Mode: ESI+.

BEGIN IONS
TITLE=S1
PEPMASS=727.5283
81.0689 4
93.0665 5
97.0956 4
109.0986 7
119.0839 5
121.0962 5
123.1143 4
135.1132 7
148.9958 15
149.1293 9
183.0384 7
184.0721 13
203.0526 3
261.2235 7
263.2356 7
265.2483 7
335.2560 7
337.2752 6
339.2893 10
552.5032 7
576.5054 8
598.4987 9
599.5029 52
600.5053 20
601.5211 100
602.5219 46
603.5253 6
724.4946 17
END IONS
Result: Composition C41H76O8P+; not identified further. RT = 9.3 min.
Fragment ions: m/z 109.0986 C8H13+; m/z 119.0839 C9H11+; m/z 123.1143 C9H15+; m/z 149.1293 C11H17+; m/z 183.0384 C5H12O5P+; m/z 263.2356 C18H31O+; m/z 265.2483 C18H33O+; m/z 335.2560 C21H35O3+; m/z 339.2893 C21H39O3+; m/z 599.5029 C39H67O4+

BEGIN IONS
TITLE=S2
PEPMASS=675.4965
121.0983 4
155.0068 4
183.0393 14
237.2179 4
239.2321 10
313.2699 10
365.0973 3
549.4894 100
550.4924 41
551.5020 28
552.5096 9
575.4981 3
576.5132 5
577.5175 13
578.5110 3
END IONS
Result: Ion formula probably C37H72O8P+. RT = 10.7 min.
Fragment ions: m/z 183.0393 C5H12O5P+; m/z 239.2321 C16H31O+; m/z 313.2699 C19H37O3+; m/z 551.5020 C35H67O4+; m/z 577.5175 C37H69O4+ (loss of H3PO4)

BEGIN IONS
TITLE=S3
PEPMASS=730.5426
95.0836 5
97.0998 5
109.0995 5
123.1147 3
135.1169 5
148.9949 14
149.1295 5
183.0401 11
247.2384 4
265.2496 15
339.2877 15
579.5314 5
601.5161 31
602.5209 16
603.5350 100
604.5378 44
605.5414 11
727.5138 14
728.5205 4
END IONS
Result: Ion formula probably C40H77NO8P+. A better scan would help confirm this. RT = 10.4 min

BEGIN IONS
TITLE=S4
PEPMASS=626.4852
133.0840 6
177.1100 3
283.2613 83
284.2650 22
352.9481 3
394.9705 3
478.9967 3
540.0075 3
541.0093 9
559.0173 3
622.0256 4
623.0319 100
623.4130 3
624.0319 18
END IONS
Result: Composition C32H68NO10+; not identified further. Much of the strong signal is not assigned to this ion. RT = 8.9 min

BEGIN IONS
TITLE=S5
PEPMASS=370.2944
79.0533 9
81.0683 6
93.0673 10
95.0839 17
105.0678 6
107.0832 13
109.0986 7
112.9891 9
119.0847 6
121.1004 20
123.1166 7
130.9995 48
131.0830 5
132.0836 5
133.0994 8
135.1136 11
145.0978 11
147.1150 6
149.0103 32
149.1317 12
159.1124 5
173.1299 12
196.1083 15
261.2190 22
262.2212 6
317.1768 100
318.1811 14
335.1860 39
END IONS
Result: Composition C21H40NO4+; not identified further. Much of the strong signal is not assigned to this ion. RT = 7.8 min

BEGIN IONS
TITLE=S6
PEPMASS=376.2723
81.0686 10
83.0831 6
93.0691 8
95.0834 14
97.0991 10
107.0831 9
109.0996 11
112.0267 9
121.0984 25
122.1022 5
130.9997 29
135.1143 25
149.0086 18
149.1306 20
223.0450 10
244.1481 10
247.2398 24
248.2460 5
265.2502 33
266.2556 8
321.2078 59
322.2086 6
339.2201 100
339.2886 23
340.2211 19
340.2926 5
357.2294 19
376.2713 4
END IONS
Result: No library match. Formula: undetermined. By mass alone: 97.0991 C7H13+, 93.0691 C7H9+, 83.0831 C6H11+. RT = 8.6 min

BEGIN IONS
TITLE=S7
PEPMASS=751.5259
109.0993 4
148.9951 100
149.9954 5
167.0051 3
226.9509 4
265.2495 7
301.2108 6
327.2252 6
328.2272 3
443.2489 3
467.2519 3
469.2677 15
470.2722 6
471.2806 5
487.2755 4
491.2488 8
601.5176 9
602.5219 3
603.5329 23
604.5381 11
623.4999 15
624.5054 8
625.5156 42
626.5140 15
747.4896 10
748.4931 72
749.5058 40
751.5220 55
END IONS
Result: C41H77NaO8P+; most likely C41H77O8P as [M+Na]+. No structure assigned. Class: Glycerophospholipids. RT = 13.0 min.
Fragment ions: m/z 148.9951 C2H7NaO4P+; m/z 601.5176 C39H69O4+; m/z 603.5329 C39H71O4+; m/z 751.5220 C41H77NaO8P+ precursor
Candidates for C41H77O8P [M+Na]+, with the chance of each: CCCCCCCCC=CCCCCCCCC(=O)OCC(COP(=O)(O)OCC)OC(=O)CCCCCCCC=CCCCCCCCC (0.30); CCCCCCCCC=CCCCCCCCC(=O)OCC(COP(=O)(OC)OC)OC(=O)CCCCCCCC=CCCCCCCCC (0.07); other (0.63)

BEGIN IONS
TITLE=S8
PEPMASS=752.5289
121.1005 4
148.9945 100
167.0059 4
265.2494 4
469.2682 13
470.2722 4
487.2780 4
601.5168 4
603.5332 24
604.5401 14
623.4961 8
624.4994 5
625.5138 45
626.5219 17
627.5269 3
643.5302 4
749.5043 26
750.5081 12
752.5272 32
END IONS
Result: Ion formula probably C41H77NaO8P+. What was isolated is the M+1 isotope of that ion. RT = 11.5 min

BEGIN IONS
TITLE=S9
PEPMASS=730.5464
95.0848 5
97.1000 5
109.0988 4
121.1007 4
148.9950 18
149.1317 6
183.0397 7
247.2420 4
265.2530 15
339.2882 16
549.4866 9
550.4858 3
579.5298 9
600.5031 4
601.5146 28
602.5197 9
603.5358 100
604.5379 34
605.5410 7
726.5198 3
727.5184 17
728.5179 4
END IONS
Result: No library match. Tentative formulas, best first: C40H76NO10+ (score 0.10, explains 91%). By mass alone: 149.1317 C11H17+, 95.0848 C7H11+. RT = 10.9 min

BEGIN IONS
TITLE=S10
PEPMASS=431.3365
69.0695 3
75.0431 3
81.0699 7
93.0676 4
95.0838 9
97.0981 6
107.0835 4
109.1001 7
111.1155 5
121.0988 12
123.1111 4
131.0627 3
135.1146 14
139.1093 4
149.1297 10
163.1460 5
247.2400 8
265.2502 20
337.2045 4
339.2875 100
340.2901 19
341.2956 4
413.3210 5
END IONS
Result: [M+H]+ of C24H46O6; a weak lead is [2-(2,3-dihydroxypropoxy)-3-hydroxypropyl] octadec-9-enoate, CCCCCCCCC=CCCCCCCCC(=O)OCC(CO)OCC(O)CO or something close to it. Class: Glycerolipids. RT = 8.2 min.
Fragment ions: m/z 81.0699 C6H9+; m/z 95.0838 C7H11+; m/z 107.0835 C8H11+; m/z 109.1001 C8H13+; m/z 111.1155 C8H15+; m/z 121.0988 C9H13+; m/z 135.1146 C10H15+; m/z 149.1297 C11H17+; m/z 163.1460 C12H19+; m/z 265.2502 C18H33O+; m/z 339.2875 C21H39O3+ (loss of C3H8O3); m/z 413.3210 C24H45O5+ (loss of H2O)
Candidates for C24H46O6 [M+H]+, with the chance of each: Diglyceryl monooleate, CCCCCCCCC=CCCCCCCCC(=O)OCC(O)COCC(O)CO (0.18); [2-(2,3-dihydroxypropoxy)-3-hydroxypropyl] octadec-9-enoate, CCCCCCCCC=CCCCCCCCC(=O)OCC(CO)OCC(O)CO (0.15); CCCCCCCCC=CCCCCCCCC(=O)OC(CO)COCC(O)CO (0.10); other (0.57)

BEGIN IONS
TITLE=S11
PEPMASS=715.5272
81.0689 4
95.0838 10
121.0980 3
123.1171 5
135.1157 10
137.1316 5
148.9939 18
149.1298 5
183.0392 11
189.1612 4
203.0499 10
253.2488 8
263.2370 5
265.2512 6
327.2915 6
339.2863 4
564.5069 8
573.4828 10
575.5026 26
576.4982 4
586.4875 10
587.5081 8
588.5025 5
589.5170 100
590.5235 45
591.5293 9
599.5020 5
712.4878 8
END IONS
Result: C40H76O8P+; most likely C40H75O8P as [M+H]+. No structure assigned. Class: Glycerophospholipids. RT = 10.0 min.
Fragment ions: m/z 95.0838 C7H11+; m/z 123.1171 C9H15+; m/z 135.1157 C10H15+; m/z 137.1316 C10H17+; m/z 149.1298 C11H17+; m/z 183.0392 C5H12O5P+; m/z 253.2488 C17H33O+; m/z 265.2512 C18H33O+; m/z 339.2863 C21H39O3+; m/z 573.4828 C37H65O4+; m/z 575.5026 C37H67O4+; m/z 587.5081 C35H72O4P+; m/z 589.5170 C38H69O4+; m/z 599.5020 C39H67O4+
Candidates for C40H75O8P [M+H]+, with the chance of each: CCCCCC=CCC=CCCCCCCCC(=O)OC(COC(=O)CCCCCCCCCCCCCCCC)COP(=O)(O)OCC (0.30); CCCCCCC=CCC=CCCCCCCCC(=O)OC(COC(=O)CCCCCCCCCCCCCCC)COP(=O)(O)OCC (0.06); other (0.64)

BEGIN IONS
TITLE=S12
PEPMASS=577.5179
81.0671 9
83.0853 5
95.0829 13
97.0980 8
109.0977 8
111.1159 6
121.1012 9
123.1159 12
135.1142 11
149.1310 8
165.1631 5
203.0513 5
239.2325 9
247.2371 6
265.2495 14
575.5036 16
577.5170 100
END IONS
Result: Composition C37H69O4+; not identified further. Class: Glycerolipids. RT = 11.0 min.
Fragment ions: m/z 83.0853 C6H11+; m/z 111.1159 C8H15+; m/z 121.1012 C9H13+; m/z 123.1159 C9H15+; m/z 135.1142 C10H15+; m/z 149.1310 C11H17+; m/z 165.1631 C12H21+; m/z 239.2325 C16H31O+; m/z 247.2371 C18H31+; m/z 265.2495 C18H33O+; m/z 577.5170 C37H69O4+ precursor

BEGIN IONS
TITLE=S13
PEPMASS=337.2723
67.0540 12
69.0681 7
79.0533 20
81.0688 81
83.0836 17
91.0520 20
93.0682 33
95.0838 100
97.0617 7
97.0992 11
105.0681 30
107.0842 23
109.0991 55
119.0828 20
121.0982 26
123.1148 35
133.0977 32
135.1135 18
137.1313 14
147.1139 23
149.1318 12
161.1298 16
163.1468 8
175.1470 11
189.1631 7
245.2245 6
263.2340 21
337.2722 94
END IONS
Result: C21H37O3+; most likely C21H38O4 as [M+H-H2O]+. No structure assigned. RT = 8.1 min.
Fragment ions: m/z 67.0540 C5H7+; m/z 69.0681 C5H9+; m/z 79.0533 C6H7+; m/z 81.0688 C6H9+; m/z 83.0836 C6H11+; m/z 91.0520 C7H7+; m/z 93.0682 C7H9+; m/z 95.0838 C7H11+; m/z 97.0992 C7H13+; m/z 105.0681 C8H9+; m/z 107.0842 C8H11+; m/z 109.0991 C8H13+; m/z 119.0828 C9H11+; m/z 123.1148 C9H15+; m/z 137.1313 C10H17+; m/z 147.1139 C11H15+; m/z 149.1318 C11H17+; m/z 161.1298 C12H17+; m/z 163.1468 C12H19+; m/z 175.1470 C13H19+; m/z 189.1631 C14H21+; m/z 245.2245 C18H29+ (loss of C3H8O3); m/z 263.2340 C18H31O+ (loss of C3H6O2); m/z 337.2722 C21H37O3+ precursor

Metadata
Source given for the study: food metagenome
Instrument: maXis
Setting: solid material, frozen
Food category: food_source_plant
Method: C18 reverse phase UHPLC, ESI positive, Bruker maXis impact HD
Material: Jelly_all_flavors
Extract: ethanol-water (19:1)
Project: GFOP - Food - Beverage - Data set 1
